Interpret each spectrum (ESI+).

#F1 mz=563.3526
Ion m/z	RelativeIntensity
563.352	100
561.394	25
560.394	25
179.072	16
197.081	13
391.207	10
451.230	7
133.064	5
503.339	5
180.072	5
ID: Best ion formula, uncertain: C30H52NaO8+. tR 616 s.

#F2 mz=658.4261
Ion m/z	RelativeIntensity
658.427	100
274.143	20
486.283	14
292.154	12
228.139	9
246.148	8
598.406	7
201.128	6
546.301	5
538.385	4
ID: Neutral losses: C2H4O2 to 598.406. No confident formula. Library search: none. tR 628 s.

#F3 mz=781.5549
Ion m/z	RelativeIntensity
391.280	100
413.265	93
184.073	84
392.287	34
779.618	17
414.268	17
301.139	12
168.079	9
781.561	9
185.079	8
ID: The ion is C44H79NO8P+. The selected precursor is its M+1 isotope peak. tR 631 s.

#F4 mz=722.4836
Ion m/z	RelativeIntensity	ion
663.454	100	C42H64O4P+ (loss of C2H5NO)
495.265	62	C30H40O4P+
664.458	47
685.433	41
551.328	29	C34H48O4P+
496.267	24
439.204	20	C26H32O4P+
686.441	15
552.332	14
665.457	11
ID: Best ion formula, uncertain: C44H69NO5P+. tR 766 s.

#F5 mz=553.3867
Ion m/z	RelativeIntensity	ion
553.391	100	C30H58NaO5S+ (precursor)
313.181	16	C15H30NaO3S+
550.625	5
314.180	3
551.433	2
315.177	2
551.625	2
551.366	2
142.940	1	C2NaO4S+
263.199	1
ID: Best ion formula, uncertain: C30H58NaO5S+. tR 689 s.
Candidates for C30H58O5S [M+Na]+, with the chance of each: Didodecyl 3,3'-sulphinylbispropionate, CCCCCCCCCCCCOC(=O)CC[S+]([O-])CCC(=O)OCCCCCCCCCCCC (0.48); not listed (0.52)

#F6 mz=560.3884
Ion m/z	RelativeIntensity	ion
560.392	100	C31H55NNaO6+ (precursor)
558.376	83
197.081	23	C10H13O4+
179.069	22
446.255	17	C23H37NNaO6+
151.074	16
451.227	12
133.062	12	C7H10NaO+
184.076	11
336.147	10
ID: Best ion formula, uncertain: C31H55NNaO6+. A better scan would help confirm this. tR 617 s.

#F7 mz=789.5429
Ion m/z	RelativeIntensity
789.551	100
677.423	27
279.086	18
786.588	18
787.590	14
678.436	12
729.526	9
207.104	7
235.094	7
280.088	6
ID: Neutral losses: C2H4O2 to 729.526. No confident formula. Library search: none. tR 739 s.

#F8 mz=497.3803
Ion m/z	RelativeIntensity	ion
181.050	100	C9H9O4+
255.122	71	C13H19O5+
199.060	45	C9H11O5+
109.066	32	C7H9O+
153.054	22	C8H9O3+
182.052	16
256.131	15
495.346	9
200.069	9
341.737	6
ID: Likely formula C29H52O6 ([M+H]+, ion C29H53O6+). tR 665 s.

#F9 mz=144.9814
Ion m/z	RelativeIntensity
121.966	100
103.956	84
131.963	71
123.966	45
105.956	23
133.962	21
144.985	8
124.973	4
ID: Reads as inorganic or metal-containing ion. tR 801 s.

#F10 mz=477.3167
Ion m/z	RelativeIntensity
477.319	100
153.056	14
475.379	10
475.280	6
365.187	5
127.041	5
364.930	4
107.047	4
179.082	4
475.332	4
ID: Best ion formula, uncertain: C26H46NaO6+. A better scan would help confirm this. tR 615 s.

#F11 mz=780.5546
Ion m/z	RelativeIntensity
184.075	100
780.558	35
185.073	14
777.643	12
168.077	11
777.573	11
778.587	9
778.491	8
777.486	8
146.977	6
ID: Likely formula C44H78NO8P ([M+H]+, ion C44H79NO8P+). Class: Glycerophospholipids. tR 640 s.

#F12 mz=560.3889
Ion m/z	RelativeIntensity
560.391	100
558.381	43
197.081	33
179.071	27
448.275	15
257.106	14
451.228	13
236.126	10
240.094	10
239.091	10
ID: Best ion formula, uncertain: C31H55NNaO6+. tR 614 s.

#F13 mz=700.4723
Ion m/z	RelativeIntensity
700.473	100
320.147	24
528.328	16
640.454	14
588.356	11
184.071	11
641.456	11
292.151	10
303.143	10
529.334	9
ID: Neutral losses: C2H4O2 to 640.454. No confident formula. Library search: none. tR 660 s.

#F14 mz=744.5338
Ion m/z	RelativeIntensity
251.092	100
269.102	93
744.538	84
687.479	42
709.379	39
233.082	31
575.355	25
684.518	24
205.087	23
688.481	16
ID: Neutral losses: C2H4O2 to 684.518. Tentative formulas, best first: C44H75NO6P+ (score 0.08, explains 90%). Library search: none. tR 702 s.

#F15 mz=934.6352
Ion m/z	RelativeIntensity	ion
527.302	100	C31H43O7+
934.642	96
415.175	74	C23H27O7+
471.236	57
219.174	27	C15H23O+
749.425	25	C44H61O10+
528.303	25
563.226	23
416.174	22	C22H26NO7+
693.359	19	C40H53O10+
ID: Best ion formula, uncertain: C56H88NO10+. This ion alone may not settle the call. tR 647 s.

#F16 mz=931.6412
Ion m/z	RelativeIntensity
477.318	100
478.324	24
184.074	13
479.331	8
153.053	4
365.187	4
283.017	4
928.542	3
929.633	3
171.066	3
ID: Best ion formula, uncertain: C52H92NaO12+. tR 620 s.

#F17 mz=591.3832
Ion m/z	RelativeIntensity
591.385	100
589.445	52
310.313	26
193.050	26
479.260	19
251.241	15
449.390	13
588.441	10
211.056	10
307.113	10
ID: Best ion formula, uncertain: C32H56NaO8+. A better scan would help confirm this. tR 642 s.

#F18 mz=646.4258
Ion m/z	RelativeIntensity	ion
646.427	100	C35H61NNaO8+ (precursor)
644.411	59
234.148	17
320.146	15
586.399	12
283.117	12
643.434	11
262.143	10
280.159	9
584.391	9	C33H55NNaO6+ (loss of C2H6O2)
ID: Best ion formula, uncertain: C35H61NNaO8+. A better scan would help confirm this. tR 615 s.

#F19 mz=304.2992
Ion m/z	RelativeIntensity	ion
304.299	100	C21H38N+ (precursor)
212.238	20	C14H30N+ (loss of C7H8)
213.240	7
91.054	4	C7H7+
129.983	4
201.995	3
151.056	2
ID: The ion is C21H38N+. Class: Benzene and substituted derivatives. A better scan would help confirm this. tR 843 s.

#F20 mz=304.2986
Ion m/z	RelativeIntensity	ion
304.299	100	C21H38N+ (precursor)
212.236	25	C14H30N+ (loss of C7H8)
91.057	17
213.242	4
ID: The ion is C21H38N+. Class: Benzene and substituted derivatives. A better scan would help confirm this. tR 811 s.

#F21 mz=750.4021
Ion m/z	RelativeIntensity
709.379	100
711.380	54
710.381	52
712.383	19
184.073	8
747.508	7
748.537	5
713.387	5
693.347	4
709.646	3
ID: Tentative formulas, best first: C46H56NO8+ (score 0.21, explains 65%); C37H61NNaO13+ (score 0.12, explains 65%). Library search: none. tR 683 s.

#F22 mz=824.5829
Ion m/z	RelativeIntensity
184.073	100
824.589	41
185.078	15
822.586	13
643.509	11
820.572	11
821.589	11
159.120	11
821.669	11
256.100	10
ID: Tentatively the lipid PC 38:5;O (C46H82NO9P, [M+H]+). tR 640 s.

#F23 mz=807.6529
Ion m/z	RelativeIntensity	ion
184.074	100
805.666	14
807.661	13	C44H92N2O8P+ (precursor)
185.076	9
125.000	7	C2H6O4P+
159.115	5
186.077	5
261.233	5
792.602	4
803.579	4
ID: Best ion formula, uncertain: C44H92N2O8P+. tR 616 s.

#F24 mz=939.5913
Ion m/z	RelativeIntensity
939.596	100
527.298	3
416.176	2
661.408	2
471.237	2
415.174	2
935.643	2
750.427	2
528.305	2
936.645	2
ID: [M+Na]+ of C56H84O10; a weak lead is CC(C)(C)c1cc(CCC(=O)OCC(CO)(COC(=O)CCc2cc(C(C)(C)C)c(O)c(C(C)(C)C)c2)COC(=O)CCc2cc(C(C)(C)C)c(O)c(C(C)(C)C)c2)cc(C(C)(C)C)c1O or something close to it. A better scan would help confirm this. tR 648 s.
Candidates for C56H84O10 [M+Na]+, with the chance of each: CC(C)(C)c1cc(CCC(=O)OCC(CO)(COC(=O)CCc2cc(C(C)(C)C)c(O)c(C(C)(C)C)c2)COC(=O)CCc2cc(C(C)(C)C)c(O)c(C(C)(C)C)c2)cc(C(C)(C)C)c1O (0.31); COCC(COC(=O)CCc1cc(C(C)C)c(O)c(C(C)(C)C)c1)(COC(=O)CCc1cc(C(C)(C)C)c(O)c(C(C)(C)C)c1)COC(=O)CCc1cc(C(C)(C)C)c(O)c(C(C)(C)C)c1 (0.05); not listed (0.64)

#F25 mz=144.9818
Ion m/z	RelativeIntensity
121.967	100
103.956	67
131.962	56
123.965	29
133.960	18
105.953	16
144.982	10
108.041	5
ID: Reads as inorganic or metal-containing ion. tR 740 s.

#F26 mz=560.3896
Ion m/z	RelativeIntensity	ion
560.392	100	C31H55NNaO6+ (precursor)
558.377	17
236.128	12	C13H18NO3+
500.368	11	C29H51NNaO4+ (loss of C2H4O2)
388.245	10	C21H35NNaO4+
448.270	10	C23H39NNaO6+
305.174	8
190.124	7	C12H16NO+
218.123	4
208.133	4	C12H18NO2+
ID: Likely formula C31H55NO6 ([M+Na]+, ion C31H55NNaO6+). tR 622 s.

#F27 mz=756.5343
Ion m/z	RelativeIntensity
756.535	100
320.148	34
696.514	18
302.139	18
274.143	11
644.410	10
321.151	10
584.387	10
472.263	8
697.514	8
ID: Neutral losses: C2H4O2 to 696.514. No confident formula. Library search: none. tR 709 s.

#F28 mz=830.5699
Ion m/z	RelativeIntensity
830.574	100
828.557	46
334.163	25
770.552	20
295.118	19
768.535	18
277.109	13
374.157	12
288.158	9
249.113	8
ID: Neutral losses: C2H4O2 to 770.552. No confident formula. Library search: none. tR 693 s.

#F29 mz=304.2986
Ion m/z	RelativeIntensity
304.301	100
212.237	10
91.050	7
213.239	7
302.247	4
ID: The ion is C21H38N+. tR 685 s.

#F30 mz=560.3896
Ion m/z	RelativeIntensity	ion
560.393	100	C31H55NNaO6+ (precursor)
500.370	11	C29H51NNaO4+ (loss of C2H4O2)
190.122	10
448.266	10	C23H39NNaO6+
236.128	10
388.247	9	C21H35NNaO4+
336.140	8	C15H23NNaO6+
276.121	7	C13H19NNaO4+
558.379	7
179.068	5	C8H12NaO3+
ID: Likely formula C31H55NO6 ([M+Na]+, ion C31H55NNaO6+). tR 623 s.

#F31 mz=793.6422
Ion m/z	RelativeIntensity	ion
184.074	100
793.640	23	C43H90N2O8P+ (precursor)
611.537	13
137.128	8
125.000	7	C2H6O4P+
385.282	6	C17H42N2O5P+
655.634	6	C40H83N2O4+
475.200	6
299.266	6
339.292	5
ID: Best ion formula, uncertain: C43H90N2O8P+. Class: Glycerophospholipids. tR 854 s.

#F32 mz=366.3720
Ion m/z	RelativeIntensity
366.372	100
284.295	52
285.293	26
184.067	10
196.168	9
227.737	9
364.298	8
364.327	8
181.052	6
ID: Best ion formula, uncertain: C24H48NO+. tR 665 s.

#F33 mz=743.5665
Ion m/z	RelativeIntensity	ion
184.074	100
743.566	50	C41H80N2O7P+ (precursor)
185.076	13
124.997	9	C4HN2O3+
740.528	8
739.575	7
685.471	6
168.080	6	C12H10N+
399.221	5
647.442	4
ID: Tentatively the lipid SM 36:3;O3 (C41H79N2O7P, [M+H]+). A better scan would help confirm this. tR 614 s.

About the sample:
Sample origin: Tunicata
Mass spectrometer: Bruker Maxis qTOF
Preparation in this study: Tunicate extracts analysed on a Bruker Maxis qTOF mass spectrometer.
Study design: Extracts of South African tunicates were profiled by LC-MS/MS for molecular networking. The runs are individual collected specimens with no designed comparison.
Method: Bruker Maxis qTOF
Material: tunicate extract
Setting: South Africa marine collection
Data set: South African Tunicate Collection
